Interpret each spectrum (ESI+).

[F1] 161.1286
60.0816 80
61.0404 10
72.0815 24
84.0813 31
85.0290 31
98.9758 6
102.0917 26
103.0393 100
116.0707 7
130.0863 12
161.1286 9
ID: Tentative composition C7H17N2O2+. Estimated probability 0.59. RT = 0.8 min.
Peak assignments: 60.0816 = C3H10N+; 72.0815 = C4H10N+; 84.0813 = C5H10N+; 85.0290 = C4H5O2+; 102.0917 = C5H12NO+; 116.0707 = C5H10NO2+; 130.0863 = C6H12NO2+; 161.1286 = precursor

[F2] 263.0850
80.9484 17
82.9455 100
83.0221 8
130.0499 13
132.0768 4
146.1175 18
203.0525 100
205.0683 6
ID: Unassigned. RT = 0.9 min

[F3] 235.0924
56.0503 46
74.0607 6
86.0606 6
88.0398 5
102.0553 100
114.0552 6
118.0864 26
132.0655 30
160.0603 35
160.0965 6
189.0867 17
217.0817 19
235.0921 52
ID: [M+H]+ of C8H14N2O6, probably Ethylenediaminetriacetic acid, O=C(O)CNCCN(CC(=O)O)CC(=O)O. Estimated probability 0.71. RT = 0.9 min.
Ranked candidates for C8H14N2O6 [M+H]+: Ethylenediaminetriacetic acid, O=C(O)CNCCN(CC(=O)O)CC(=O)O, p=0.71; not listed, p=0.29
Peak assignments: 56.0503 = C3H6N+; 74.0607 = C3H8NO+; 86.0606 = C4H8NO+; 88.0398 = C3H6NO2+; 102.0553 = C4H8NO2+ (piece *CCNCC(=O)O); 114.0552 = C5H8NO2+; 118.0864 = C5H12NO2+; 132.0655 = C5H10NO3+; 160.0603 = C6H10NO4+ (piece *CCN(CC(=O)O)CC(=O)O); 160.0965 = C7H14NO3+; 189.0867 = C7H13N2O4+; 217.0817 = C8H13N2O5+; 235.0921 = precursor

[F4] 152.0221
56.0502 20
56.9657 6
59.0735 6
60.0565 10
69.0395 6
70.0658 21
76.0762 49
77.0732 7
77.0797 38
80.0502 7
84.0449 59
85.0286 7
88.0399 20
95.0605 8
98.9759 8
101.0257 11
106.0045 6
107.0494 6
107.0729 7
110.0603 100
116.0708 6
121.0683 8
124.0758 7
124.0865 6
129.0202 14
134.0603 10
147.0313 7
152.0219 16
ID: Tentative composition C4H7KN3O+. Another ion of the same compound would help confirm this. RT = 0.9 min

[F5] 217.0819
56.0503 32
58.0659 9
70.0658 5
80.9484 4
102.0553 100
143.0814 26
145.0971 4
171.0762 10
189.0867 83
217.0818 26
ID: Ion C8H13N2O5+, likely [M+H]+ of C8H12N2O5; structure open. Class: Carboxylic acids and derivatives. Estimated probability 0.80. RT = 0.9 min.
Ranked candidates: 2-[4-(carboxymethyl)-3-oxopiperazin-1-yl]acetic acid, O=C(O)CN1CCN(CC(=O)O)C(=O)C1 as [M+H]+, p=0.29; Ethylenediaminetriacetic acid, O=C(O)CNCCN(CC(=O)O)CC(=O)O as [M+H-H2O]+, p=0.18; not listed, p=0.53
Peak assignments: 56.0503 = C3H6N+; 58.0659 = C3H8N+; 70.0658 = C4H8N+; 102.0553 = C4H8NO2+; 143.0814 = C6H11N2O2+; 145.0971 = C6H13N2O2+; 171.0762 = C7H11N2O3+; 189.0867 = C7H13N2O4+; 217.0818 = precursor

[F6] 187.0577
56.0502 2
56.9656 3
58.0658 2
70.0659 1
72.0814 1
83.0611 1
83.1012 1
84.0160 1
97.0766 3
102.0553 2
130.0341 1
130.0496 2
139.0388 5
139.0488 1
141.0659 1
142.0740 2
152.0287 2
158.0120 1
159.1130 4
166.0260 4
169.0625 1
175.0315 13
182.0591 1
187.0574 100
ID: Tentative composition C6H12NaO5+. Another ion of the same compound would help confirm this. RT = 0.9 min

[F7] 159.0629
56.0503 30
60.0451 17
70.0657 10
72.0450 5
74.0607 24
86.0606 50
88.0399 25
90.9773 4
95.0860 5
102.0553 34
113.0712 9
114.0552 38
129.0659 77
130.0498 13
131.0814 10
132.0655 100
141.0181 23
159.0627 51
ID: Low-mass fragments fit 130.0498 C5H8NO3+, 129.0659 C5H9N2O2+, 114.0552 C5H8NO2+, 113.0712 C5H9N2O+, 102.0553 C4H8NO2+, 88.0399 C3H6NO2+, 86.0606 C4H8NO+. RT = 0.9 min

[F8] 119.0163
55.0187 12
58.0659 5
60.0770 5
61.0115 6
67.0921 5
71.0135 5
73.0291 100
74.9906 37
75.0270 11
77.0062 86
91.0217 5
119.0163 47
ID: Losses from the precursor: C2H2O to 77.0062, CO2 to 75.0270. Low-mass fragments fit 73.0291 C3H5O2+. Formula candidates: C4H7O2S+ (56% of fragment height). RT = 1.0 min

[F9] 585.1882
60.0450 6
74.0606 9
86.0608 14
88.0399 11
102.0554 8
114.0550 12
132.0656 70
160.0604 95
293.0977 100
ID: Composition C20H33N4O16+; not identified further. Estimated probability 0.99. RT = 1.0 min.
Peak assignments: 60.0450 = C2H6NO+; 74.0606 = C3H8NO+; 86.0608 = C4H8NO+; 88.0399 = C3H6NO2+; 102.0554 = C4H8NO2+; 114.0550 = C5H8NO2+; 132.0656 = C5H10NO3+; 160.0604 = C6H10NO4+

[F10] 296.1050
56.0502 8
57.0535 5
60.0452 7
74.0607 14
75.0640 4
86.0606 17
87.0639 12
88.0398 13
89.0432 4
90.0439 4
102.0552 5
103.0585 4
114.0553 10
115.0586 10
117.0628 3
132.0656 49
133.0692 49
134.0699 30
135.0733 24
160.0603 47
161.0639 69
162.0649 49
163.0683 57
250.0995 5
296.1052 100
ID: Low-mass fragments fit 132.0656 C5H10NO3+, 114.0553 C5H8NO2+, 102.0552 C4H8NO2+, 88.0398 C3H6NO2+, 86.0606 C4H8NO+, 74.0607 C3H8NO+. RT = 1.0 min

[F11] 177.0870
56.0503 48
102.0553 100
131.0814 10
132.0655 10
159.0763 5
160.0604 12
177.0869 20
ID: [M+H]+ of C6H12N2O4, probably Ethylenediaminediacetic acid, O=C(O)CNCCNCC(=O)O. Class: Carboxylic acids and derivatives. Estimated probability 0.72. RT = 1.0 min.
Ranked candidates for C6H12N2O4 [M+H]+: Ethylenediaminediacetic acid, O=C(O)CNCCNCC(=O)O, p=0.72; 2-[2-aminoethyl(carboxymethyl)amino]acetic acid, NCCN(CC(=O)O)CC(=O)O, p=0.11; not listed, p=0.17
Peak assignments: 56.0503 = C3H6N+; 102.0553 = C4H8NO2+ (piece *CCNCC(=O)O); 131.0814 = C5H11N2O2+; 132.0655 = C5H10NO3+; 159.0763 = C6H11N2O3+; 160.0604 = C6H10NO4+; 177.0869 = precursor

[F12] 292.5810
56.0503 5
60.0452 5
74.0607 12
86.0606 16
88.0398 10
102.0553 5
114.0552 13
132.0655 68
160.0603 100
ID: Low-mass fragments fit 88.0398 C3H6NO2+, 86.0606 C4H8NO+, 74.0607 C3H8NO+. RT = 1.0 min

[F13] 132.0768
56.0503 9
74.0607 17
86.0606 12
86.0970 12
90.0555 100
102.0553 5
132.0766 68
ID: [M+H]+ of C4H9N3O2, probably Creatine, CN(CC(=O)O)C(=N)N. Class: Carboxylic acids and derivatives. Estimated probability 0.86. RT = 1.0 min.
Ranked candidates for C4H9N3O2 [M+H]+: Creatine, CN(CC(=O)O)C(=N)N, p=0.86; not listed, p=0.14
Peak assignments: 56.0503 = C3H6N+; 74.0607 = C3H8NO+; 90.0555 = C3H8NO2+; 132.0766 = precursor

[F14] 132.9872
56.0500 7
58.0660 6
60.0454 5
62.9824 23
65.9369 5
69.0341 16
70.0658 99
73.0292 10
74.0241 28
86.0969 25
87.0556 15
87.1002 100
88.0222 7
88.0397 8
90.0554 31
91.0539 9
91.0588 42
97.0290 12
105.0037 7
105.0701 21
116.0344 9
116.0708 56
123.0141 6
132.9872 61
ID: Unknown. RT = 1.1 min

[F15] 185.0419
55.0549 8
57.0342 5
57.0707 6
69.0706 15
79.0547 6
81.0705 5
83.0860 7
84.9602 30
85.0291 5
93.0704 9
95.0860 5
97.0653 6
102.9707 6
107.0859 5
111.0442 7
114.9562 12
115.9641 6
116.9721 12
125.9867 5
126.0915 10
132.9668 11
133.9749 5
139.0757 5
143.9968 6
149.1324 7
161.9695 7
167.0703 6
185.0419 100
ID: Tentative composition C6H10NaO5+. This scan alone may not settle the call. RT = 1.1 min

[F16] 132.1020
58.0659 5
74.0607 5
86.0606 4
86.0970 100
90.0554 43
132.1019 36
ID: [M+H]+ of C6H13NO2; a weak lead is Leucine, CC(C)CC(N)C(=O)O or something close to it. Estimated probability 0.56. RT = 1.1 min.
Ranked candidates for C6H13NO2 [M+H]+: Leucine, CC(C)CC(N)C(=O)O, p=0.56; Isoleucine, CCC(C)C(N)C(=O)O, p=0.06; not listed, p=0.38
Peak assignments: 58.0659 = C3H8N+; 74.0607 = C3H8NO+; 86.0606 = C4H8NO+; 86.0970 = C5H12N+; 90.0554 = C3H8NO2+; 132.1019 = precursor

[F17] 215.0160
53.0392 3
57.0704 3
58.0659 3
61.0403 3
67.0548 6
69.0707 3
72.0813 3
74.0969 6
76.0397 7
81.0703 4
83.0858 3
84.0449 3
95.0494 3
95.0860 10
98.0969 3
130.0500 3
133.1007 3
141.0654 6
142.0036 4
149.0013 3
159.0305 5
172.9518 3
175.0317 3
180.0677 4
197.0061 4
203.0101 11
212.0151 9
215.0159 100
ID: Losses from the precursor: H2O to 197.0061. RT = 1.1 min

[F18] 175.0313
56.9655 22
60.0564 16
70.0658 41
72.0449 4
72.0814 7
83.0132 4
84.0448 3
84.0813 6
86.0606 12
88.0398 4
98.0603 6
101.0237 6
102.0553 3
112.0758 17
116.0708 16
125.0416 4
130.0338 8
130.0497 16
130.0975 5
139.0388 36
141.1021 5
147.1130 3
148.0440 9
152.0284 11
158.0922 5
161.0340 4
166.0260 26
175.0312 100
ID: Low-mass fragments fit 102.0553 C4H8NO2+, 101.0237 C4H5O3+, 98.0603 C5H8NO+. RT = 1.1 min

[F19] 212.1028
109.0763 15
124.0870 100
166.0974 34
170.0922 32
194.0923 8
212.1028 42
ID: [M+H]+ of C9H13N3O3; best candidate, uncertain: N-Acetyl-1-methyl-histidine, CC(=O)NC(Cc1cn(C)cn1)C(=O)O. Estimated probability 0.52. RT = 1.1 min.
Ranked candidates for C9H13N3O3 [M+H]+: N-Acetyl-1-methyl-histidine, CC(=O)NC(Cc1cn(C)cn1)C(=O)O, p=0.52; N-Acetyl-3-methylhistidine, CC(=O)NC(Cc1cncn1C)C(=O)O, p=0.05; not listed, p=0.43
Peak assignments: 109.0763 = C6H9N2+; 124.0870 = C6H10N3+; 166.0974 = C8H12N3O+; 170.0922 = C7H12N3O2+; 194.0923 = C9H12N3O2+; 212.1028 = precursor

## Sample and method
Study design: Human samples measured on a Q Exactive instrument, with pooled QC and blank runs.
Method: Q Exactive
Run type: pooled QC
Project: data grenoble-08-06-2020-blabla
